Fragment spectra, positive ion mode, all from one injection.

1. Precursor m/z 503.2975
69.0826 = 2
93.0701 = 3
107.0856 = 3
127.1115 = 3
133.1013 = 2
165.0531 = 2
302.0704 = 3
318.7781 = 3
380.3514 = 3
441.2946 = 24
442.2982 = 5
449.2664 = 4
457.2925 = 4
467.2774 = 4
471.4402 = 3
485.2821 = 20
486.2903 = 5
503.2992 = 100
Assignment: Ion C27H44NaO7+, likely [M+Na]+ of C27H44O7; structure open. It comes off at 270 s.

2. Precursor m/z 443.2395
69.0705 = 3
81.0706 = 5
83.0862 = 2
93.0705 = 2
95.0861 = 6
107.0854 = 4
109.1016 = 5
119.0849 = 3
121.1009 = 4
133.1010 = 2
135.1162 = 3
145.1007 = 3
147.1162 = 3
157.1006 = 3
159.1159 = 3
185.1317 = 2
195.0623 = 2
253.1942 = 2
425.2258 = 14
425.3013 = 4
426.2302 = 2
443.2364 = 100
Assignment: Low-mass fragments fit 133.1010 C10H13+, 121.1009 C9H13+, 109.1016 C8H13+, 107.0854 C8H11+, 95.0861 C7H11+, 93.0705 C7H9+, 83.0862 C6H11+, 81.0706 C6H9+, 69.0705 C5H9+. No confident formula. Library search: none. It comes off at 270 s.

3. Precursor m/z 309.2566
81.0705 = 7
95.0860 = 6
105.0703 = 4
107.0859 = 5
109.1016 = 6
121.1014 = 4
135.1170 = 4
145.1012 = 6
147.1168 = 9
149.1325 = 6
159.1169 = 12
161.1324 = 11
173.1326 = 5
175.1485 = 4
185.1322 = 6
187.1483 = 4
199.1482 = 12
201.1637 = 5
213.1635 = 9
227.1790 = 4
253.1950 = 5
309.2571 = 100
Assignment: Neutral losses: C4H8 to 253.1950. Low-mass fragments fit 173.1326 C13H17+, 161.1324 C12H17+, 159.1169 C12H15+, 149.1325 C11H17+, 147.1168 C11H15+, 145.1012 C11H13+, 135.1170 C10H15+, 121.1014 C9H13+, 109.1016 C8H13+, 107.0859 C8H11+, 105.0703 C8H9+, 95.0860 C7H11+, 81.0705 C6H9+. Tentative formulas, best first: C23H33+ (96% of fragment height). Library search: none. It comes off at 270 s.

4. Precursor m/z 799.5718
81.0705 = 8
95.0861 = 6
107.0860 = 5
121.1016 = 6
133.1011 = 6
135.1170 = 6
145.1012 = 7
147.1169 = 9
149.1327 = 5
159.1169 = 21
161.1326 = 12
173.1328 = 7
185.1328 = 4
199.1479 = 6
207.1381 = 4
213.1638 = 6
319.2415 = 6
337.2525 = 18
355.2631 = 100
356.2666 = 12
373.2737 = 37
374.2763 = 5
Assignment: Ion formula probably C48H79O9+. Another ion of the same compound would help confirm this. Confidence 0.88. It comes off at 272 s.
Peak assignments: 81.0705 = C6H9+ | 95.0861 = C7H11+ | 107.0860 = C8H11+ | 121.1016 = C9H13+ | 133.1011 = C10H13+ | 135.1170 = C10H15+ | 145.1012 = C11H13+ | 147.1169 = C11H15+ | 149.1327 = C11H17+ | 159.1169 = C12H15+ | 161.1326 = C12H17+ | 173.1328 = C13H17+ | 185.1328 = C14H17+ | 199.1479 = C15H19+ | 207.1381 = C13H19O2+ | 213.1638 = C16H21+ | 319.2415 = C24H31+ | 337.2525 = C24H33O+ | 355.2631 = C24H35O2+ | 373.2737 = C24H37O3+

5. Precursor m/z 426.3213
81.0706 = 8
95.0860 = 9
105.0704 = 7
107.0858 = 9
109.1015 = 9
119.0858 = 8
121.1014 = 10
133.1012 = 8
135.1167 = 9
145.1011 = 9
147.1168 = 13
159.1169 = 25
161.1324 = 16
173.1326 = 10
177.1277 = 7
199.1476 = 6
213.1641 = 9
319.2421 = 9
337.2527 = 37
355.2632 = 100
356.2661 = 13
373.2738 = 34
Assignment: [M+NH4]+ of C24H40O5, probably Muricholic acid, CC(CCC(=O)O)C1CCC2C3C(O)C(O)C4CC(O)CCC4(C)C3CCC12C. Confidence 0.73. It comes off at 272 s.
Peak assignments: 81.0706 = C6H9+ | 95.0860 = C7H11+ | 105.0704 = C8H9+ | 107.0858 = C8H11+ | 109.1015 = C8H13+ | 119.0858 = C9H11+ | 121.1014 = C9H13+ | 133.1012 = C10H13+ | 135.1167 = C10H15+ | 145.1011 = C11H13+ | 147.1168 = C11H15+ | 159.1169 = C12H15+ | 161.1324 = C12H17+ | 173.1326 = C13H17+ | 177.1277 = C12H17O+ | 199.1476 = C15H19+ | 213.1641 = C16H21+ | 337.2527 = C24H33O+ (loss of H11NO4) | 355.2632 = C24H35O2+ (loss of H9NO3) | 373.2738 = C24H37O3+ (loss of 2 H2O + NH3)
Chance of each structure for C24H40O5 [M+NH4]+: Muricholic acid, CC(CCC(=O)O)C1CCC2C3C(O)C(O)C4CC(O)CCC4(C)C3CCC12C, p=0.73 | CC(CCC(=O)O)C1CCC2C3C(O)CC4CC(O)CCC4(C)C3C(O)CC12C, p=0.05 | not listed, p=0.22

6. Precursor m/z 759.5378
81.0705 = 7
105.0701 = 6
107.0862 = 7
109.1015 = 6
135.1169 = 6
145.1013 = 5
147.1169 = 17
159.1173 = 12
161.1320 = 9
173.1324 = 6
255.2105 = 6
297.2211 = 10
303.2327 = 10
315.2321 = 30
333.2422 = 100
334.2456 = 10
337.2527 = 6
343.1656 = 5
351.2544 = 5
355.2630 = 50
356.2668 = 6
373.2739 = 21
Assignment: Low-mass fragments fit 173.1324 C13H17+, 159.1173 C12H15+, 147.1169 C11H15+, 135.1169 C10H15+, 109.1015 C8H13+, 107.0862 C8H11+, 105.0701 C8H9+, 81.0705 C6H9+. Tentative formulas, best first: C45H75O9+ (88% of fragment height). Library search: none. It comes off at 273 s.

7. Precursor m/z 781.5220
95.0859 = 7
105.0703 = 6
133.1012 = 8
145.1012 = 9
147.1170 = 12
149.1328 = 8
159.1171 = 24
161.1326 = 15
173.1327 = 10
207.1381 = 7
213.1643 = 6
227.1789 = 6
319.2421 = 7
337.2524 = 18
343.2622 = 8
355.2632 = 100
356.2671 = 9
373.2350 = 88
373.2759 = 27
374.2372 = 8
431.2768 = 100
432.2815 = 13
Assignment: Low-mass fragments fit 173.1327 C13H17+, 161.1326 C12H17+, 159.1171 C12H15+, 149.1328 C11H17+, 147.1170 C11H15+, 145.1012 C11H13+, 133.1012 C10H13+, 105.0703 C8H9+, 95.0859 C7H11+. No confident formula. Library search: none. It comes off at 273 s.

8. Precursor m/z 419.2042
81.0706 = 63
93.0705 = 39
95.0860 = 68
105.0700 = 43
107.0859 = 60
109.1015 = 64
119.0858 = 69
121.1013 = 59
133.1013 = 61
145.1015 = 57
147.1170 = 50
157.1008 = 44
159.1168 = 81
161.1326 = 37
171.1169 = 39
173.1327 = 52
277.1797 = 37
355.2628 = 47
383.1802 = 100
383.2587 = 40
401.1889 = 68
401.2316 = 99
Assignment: Ion C21H32NaO7+, likely [M+Na]+ of C21H32O7; structure open. Confidence 0.87. It comes off at 275 s.
Peak assignments: 81.0706 = C6H9+ | 93.0705 = C7H9+ | 95.0860 = C7H11+ | 105.0700 = C8H9+ | 107.0859 = C8H11+ | 109.1015 = C8H13+ | 119.0858 = C9H11+ | 121.1013 = C9H13+ | 133.1013 = C10H13+ | 145.1015 = C11H13+ | 147.1170 = C11H15+ | 157.1008 = C12H13+ | 159.1168 = C12H15+ | 161.1326 = C12H17+ | 171.1169 = C13H15+ | 173.1327 = C13H17+ | 277.1797 = C17H25O3+

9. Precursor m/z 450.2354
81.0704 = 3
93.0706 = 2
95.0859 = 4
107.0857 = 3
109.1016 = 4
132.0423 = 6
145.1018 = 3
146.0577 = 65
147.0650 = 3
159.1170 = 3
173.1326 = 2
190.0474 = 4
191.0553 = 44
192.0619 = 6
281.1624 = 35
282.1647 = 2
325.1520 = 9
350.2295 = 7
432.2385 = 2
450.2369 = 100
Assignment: Low-mass fragments fit 109.1016 C8H13+, 95.0859 C7H11+. No confident formula. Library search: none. It comes off at 276 s.

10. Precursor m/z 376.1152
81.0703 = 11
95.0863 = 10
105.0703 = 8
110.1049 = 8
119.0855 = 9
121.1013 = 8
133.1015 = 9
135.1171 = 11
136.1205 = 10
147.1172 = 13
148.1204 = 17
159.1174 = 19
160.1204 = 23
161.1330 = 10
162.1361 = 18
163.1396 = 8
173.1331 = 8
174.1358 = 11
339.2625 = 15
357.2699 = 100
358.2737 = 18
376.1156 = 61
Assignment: The ion is C20H19NNaO5+. Another ion of the same compound would help confirm this. Some main peaks are unassigned, so the spectrum may be mixed. It comes off at 276 s.

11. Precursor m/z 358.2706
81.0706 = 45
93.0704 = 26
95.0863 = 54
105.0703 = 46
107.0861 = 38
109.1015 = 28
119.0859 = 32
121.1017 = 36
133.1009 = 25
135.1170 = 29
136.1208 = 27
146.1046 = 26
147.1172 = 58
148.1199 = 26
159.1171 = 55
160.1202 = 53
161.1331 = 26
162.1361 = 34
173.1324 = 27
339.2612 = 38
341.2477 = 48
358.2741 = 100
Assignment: Tentative formulas, best first: C18H36N3O4+ (71% of fragment height). Top candidate: [M+H]+ of C18H35N3O4. Assuming C18H36N3O4+: peaks explained: 173.1324 C13H17+, 161.1331 C12H17+, 159.1171 C12H15+, 147.1172 C11H15+, 135.1170 C10H15+, 133.1009 C10H13+, 121.1017 C9H13+, 119.0859 C9H11+, 109.1015 C8H13+, 107.0861 C8H11+, 105.0703 C8H9+, 95.0863 C7H11+, 93.0704 C7H9+, 81.0706 C6H9+. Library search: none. It comes off at 276 s.

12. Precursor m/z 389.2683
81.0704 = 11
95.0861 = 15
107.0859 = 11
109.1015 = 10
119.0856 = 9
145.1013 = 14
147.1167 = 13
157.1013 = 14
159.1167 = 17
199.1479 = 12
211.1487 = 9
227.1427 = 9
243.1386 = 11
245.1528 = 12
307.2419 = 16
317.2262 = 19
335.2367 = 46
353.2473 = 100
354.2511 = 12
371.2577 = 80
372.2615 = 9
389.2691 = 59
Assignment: The ion is C24H37O4+. This scan alone may not settle the call. Confidence 0.98. It comes off at 277 s.
Peak assignments: 81.0704 = C6H9+ | 95.0861 = C7H11+ | 107.0859 = C8H11+ | 109.1015 = C8H13+ | 119.0856 = C9H11+ | 145.1013 = C11H13+ | 147.1167 = C11H15+ | 157.1013 = C12H13+ | 159.1167 = C12H15+ | 199.1479 = C15H19+ | 211.1487 = C16H19+ | 227.1427 = C16H19O+ | 243.1386 = C16H19O2+ | 307.2419 = C23H31+ (loss of CH6O4) | 317.2262 = C24H29+ (loss of H8O4) | 335.2367 = C24H31O+ (loss of 3 H2O) | 353.2473 = C24H33O2+ (loss of 2 H2O) | 371.2577 = C24H35O3+ (loss of H2O) | 389.2691 = C24H37O4+ (precursor)

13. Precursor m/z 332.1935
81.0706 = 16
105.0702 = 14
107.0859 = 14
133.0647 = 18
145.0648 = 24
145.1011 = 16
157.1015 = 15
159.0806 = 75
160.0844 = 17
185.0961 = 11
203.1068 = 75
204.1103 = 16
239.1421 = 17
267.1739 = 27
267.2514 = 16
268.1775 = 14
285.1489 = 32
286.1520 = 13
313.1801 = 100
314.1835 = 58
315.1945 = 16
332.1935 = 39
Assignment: [M+H]+ of C20H26O4; a weak lead is 15-Hydroxy-7-oxodehydroabietic acid, CC(C)(O)c1ccc2c(c1)C(=O)CC1C(C)(C(=O)O)CCCC21C or something close to it. Likely class: Prenol lipids. What was isolated is the M+1 isotope of that ion. Confidence 0.67. It comes off at 278 s.

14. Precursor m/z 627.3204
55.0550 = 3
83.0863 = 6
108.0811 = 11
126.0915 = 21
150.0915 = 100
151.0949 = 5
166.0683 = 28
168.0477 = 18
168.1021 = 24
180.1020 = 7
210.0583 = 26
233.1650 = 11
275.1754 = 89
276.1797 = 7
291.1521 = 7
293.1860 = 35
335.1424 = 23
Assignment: Ion formula probably C33H47N4O6S+. Confidence 0.81. It comes off at 278 s.
Peak assignments: 83.0863 = C6H11+ | 108.0811 = C7H10N+ | 126.0915 = C7H12NO+ | 150.0915 = C9H12NO+ | 166.0683 = C9H12NS+ | 168.0477 = C8H10NOS+ | 168.1021 = C9H14NO2+ | 180.1020 = C10H14NO2+ | 210.0583 = C10H12NO2S+ | 233.1650 = C14H21N2O+ | 275.1754 = C16H23N2O2+ | 293.1860 = C16H25N2O3+

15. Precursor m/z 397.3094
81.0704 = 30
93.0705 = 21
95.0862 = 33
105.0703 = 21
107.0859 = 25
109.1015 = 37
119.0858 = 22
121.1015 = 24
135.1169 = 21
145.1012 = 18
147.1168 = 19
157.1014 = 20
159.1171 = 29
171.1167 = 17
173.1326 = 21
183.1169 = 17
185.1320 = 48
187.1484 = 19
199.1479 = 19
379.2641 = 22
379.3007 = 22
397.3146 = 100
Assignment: Neutral losses: H2O to 379.3007. Low-mass fragments fit 173.1326 C13H17+, 171.1167 C13H15+, 159.1171 C12H15+, 157.1014 C12H13+, 147.1168 C11H15+, 145.1012 C11H13+, 135.1169 C10H15+, 121.1015 C9H13+, 119.0858 C9H11+, 109.1015 C8H13+, 107.0859 C8H11+, 105.0703 C8H9+, 95.0862 C7H11+, 93.0705 C7H9+, 81.0704 C6H9+. No confident formula. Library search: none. It comes off at 279 s.

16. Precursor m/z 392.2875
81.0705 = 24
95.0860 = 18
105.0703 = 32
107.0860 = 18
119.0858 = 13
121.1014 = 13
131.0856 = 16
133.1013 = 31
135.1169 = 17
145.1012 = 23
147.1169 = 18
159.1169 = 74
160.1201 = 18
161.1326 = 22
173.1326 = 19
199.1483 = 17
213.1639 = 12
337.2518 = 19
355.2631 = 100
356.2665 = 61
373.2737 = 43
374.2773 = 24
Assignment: The ion is C24H39O4+. Likely class: Steroids and steroid derivatives. What was isolated is the M+1 isotope of that ion. Confidence 0.98. It comes off at 279 s.

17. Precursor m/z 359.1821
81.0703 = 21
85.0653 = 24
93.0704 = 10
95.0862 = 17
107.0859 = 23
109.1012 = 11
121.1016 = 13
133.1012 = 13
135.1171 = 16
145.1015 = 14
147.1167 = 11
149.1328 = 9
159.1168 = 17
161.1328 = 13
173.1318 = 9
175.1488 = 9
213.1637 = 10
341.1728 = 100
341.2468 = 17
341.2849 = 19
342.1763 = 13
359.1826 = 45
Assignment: Ion formula probably C19H28NaO5+. Confidence 0.53. It comes off at 280 s.
Peak assignments: 81.0703 = C6H9+ | 85.0653 = C5H9O+ | 93.0704 = C7H9+ | 95.0862 = C7H11+ | 107.0859 = C8H11+ | 109.1012 = C8H13+ | 121.1016 = C9H13+ | 133.1012 = C10H13+ | 135.1171 = C10H15+ | 145.1015 = C11H13+ | 147.1167 = C11H15+ | 149.1328 = C11H17+ | 159.1168 = C12H15+ | 161.1328 = C12H17+ | 175.1488 = C13H19+ | 213.1637 = C16H21+ | 341.1728 = C19H26NaO4+ (loss of H2O) | 359.1826 = C19H28NaO5+ (precursor)

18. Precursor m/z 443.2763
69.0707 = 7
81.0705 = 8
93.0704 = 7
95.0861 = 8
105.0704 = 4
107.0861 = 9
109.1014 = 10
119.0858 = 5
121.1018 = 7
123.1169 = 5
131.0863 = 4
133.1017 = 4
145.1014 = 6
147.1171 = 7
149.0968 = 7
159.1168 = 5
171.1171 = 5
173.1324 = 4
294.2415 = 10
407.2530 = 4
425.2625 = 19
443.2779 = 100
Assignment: Ion formula probably C25H40NaO5+. This scan alone may not settle the call. Confidence 0.75. It comes off at 281 s.
Peak assignments: 69.0707 = C5H9+ | 81.0705 = C6H9+ | 93.0704 = C7H9+ | 95.0861 = C7H11+ | 105.0704 = C8H9+ | 107.0861 = C8H11+ | 109.1014 = C8H13+ | 119.0858 = C9H11+ | 121.1018 = C9H13+ | 123.1169 = C9H15+ | 131.0863 = C10H11+ | 133.1017 = C10H13+ | 145.1014 = C11H13+ | 147.1171 = C11H15+ | 149.0968 = C10H13O+ | 159.1168 = C12H15+ | 171.1171 = C13H15+ | 173.1324 = C13H17+ | 443.2779 = C25H40NaO5+ (precursor)

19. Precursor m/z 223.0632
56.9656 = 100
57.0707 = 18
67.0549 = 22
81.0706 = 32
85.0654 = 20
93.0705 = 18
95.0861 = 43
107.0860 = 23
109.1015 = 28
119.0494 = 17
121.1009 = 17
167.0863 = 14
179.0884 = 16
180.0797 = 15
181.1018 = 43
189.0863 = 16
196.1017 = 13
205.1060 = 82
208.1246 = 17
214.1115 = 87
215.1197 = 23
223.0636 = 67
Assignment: Low-mass fragments fit 107.0860 C8H11+, 95.0861 C7H11+, 93.0705 C7H9+, 85.0654 C5H9O+, 81.0706 C6H9+, 67.0549 C5H7+. No confident formula. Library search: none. It comes off at 281 s.

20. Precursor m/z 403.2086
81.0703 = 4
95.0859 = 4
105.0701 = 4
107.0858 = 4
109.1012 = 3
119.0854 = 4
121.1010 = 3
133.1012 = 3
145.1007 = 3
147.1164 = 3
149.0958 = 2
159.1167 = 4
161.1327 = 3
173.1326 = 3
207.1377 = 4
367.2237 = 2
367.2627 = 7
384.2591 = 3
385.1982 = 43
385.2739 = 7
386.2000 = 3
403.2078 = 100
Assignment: Ion C21H32NaO6+, likely [M+Na]+ of C21H32O6; structure open. Confidence 0.74. It comes off at 282 s.
Peak assignments: 81.0703 = C6H9+ | 95.0859 = C7H11+ | 105.0701 = C8H9+ | 107.0858 = C8H11+ | 109.1012 = C8H13+ | 119.0854 = C9H11+ | 121.1010 = C9H13+ | 133.1012 = C10H13+ | 145.1007 = C11H13+ | 147.1164 = C11H15+ | 149.0958 = C10H13O+ | 159.1167 = C12H15+ | 161.1327 = C12H17+ | 173.1326 = C13H17+ | 207.1377 = C13H19O2+ | 385.1982 = C21H30NaO5+ (loss of H2O) | 403.2078 = C21H32NaO6+ (precursor)

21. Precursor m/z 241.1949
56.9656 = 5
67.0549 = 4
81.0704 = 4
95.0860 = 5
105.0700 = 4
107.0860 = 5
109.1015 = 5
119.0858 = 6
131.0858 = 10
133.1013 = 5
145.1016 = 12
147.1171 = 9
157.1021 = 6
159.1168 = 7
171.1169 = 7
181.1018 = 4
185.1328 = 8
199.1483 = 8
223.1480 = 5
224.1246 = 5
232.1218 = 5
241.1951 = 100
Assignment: Ion C18H25+, likely [M+H-2H2O]+ of C18H28O2; structure open. Confidence 0.79. It comes off at 283 s.
Peak assignments: 67.0549 = C5H7+ | 81.0704 = C6H9+ | 95.0860 = C7H11+ | 105.0700 = C8H9+ | 107.0860 = C8H11+ | 109.1015 = C8H13+ | 119.0858 = C9H11+ | 131.0858 = C10H11+ | 133.1013 = C10H13+ | 145.1016 = C11H13+ (loss of C7H12) | 147.1171 = C11H15+ (loss of C7H10) | 157.1021 = C12H13+ (loss of C6H12) | 159.1168 = C12H15+ (loss of C6H10) | 171.1169 = C13H15+ (loss of C5H10) | 185.1328 = C14H17+ (loss of C4H8) | 199.1483 = C15H19+ (loss of C3H6) | 241.1951 = C18H25+ (precursor)
Chance of each structure: 19 norandrosterone, CC12CCC3C4CCC(O)CC4CCC3C1CCC2=O as [M+H-2H2O]+, p=0.20 | CC1=C2CCC3C4=C(CCC3C2CC1)CC(O)CC4 as [M+H-H2O]+, p=0.08 | CC12CCC3C4=C(CCCC4)CCC3C1CCC2=O as [M+H-H2O]+, p=0.03 | not listed, p=0.69

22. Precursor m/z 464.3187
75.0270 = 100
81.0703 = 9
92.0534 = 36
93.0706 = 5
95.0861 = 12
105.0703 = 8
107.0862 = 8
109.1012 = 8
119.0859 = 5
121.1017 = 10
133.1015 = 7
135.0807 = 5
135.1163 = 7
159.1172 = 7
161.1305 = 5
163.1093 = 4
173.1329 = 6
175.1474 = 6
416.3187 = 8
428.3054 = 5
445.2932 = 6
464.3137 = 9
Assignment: Ion formula probably C27H46NO3S+. Confidence 0.69. It comes off at 284 s.
Peak assignments: 75.0270 = C3H7S+ | 81.0703 = C6H9+ | 92.0534 = C3H10NS+ | 93.0706 = C7H9+ | 95.0861 = C7H11+ | 105.0703 = C8H9+ | 107.0862 = C8H11+ | 109.1012 = C8H13+ | 119.0859 = C9H11+ | 121.1017 = C9H13+ | 133.1015 = C10H13+ | 135.0807 = C9H11O+ | 135.1163 = C10H15+ | 159.1172 = C12H15+ | 173.1329 = C13H17+
Chance of each structure: CSCCNC(=O)CCC(C)C1CCC2C3C(O)CC4CC(=O)CCC4(C)C3CCC12C as [M+H]+ (in silico), p=0.11 | CSCCNC(=O)CCC(C)C1CCC2C3C(O)C(O)C4CC(O)CCC4(C)C3CCC12C as [M+H-H2O]+, p=0.04 | not listed, p=0.85

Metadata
Species: Rattus norvegicus
Acquired on: Q Exactive
Extract: methanol-water methanol-water (1:1)
Latitude and longitude as deposited: 42.06 N, 87.67 W
Sleep: ad libitum
Strain: Sprague Dawley
Material: feces
Treatment: prebiotic diet (GOS and polydextrose)
Time: time point 3
Method: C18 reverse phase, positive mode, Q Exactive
Data set: ONR Primary - Stool and Plasma
Accession: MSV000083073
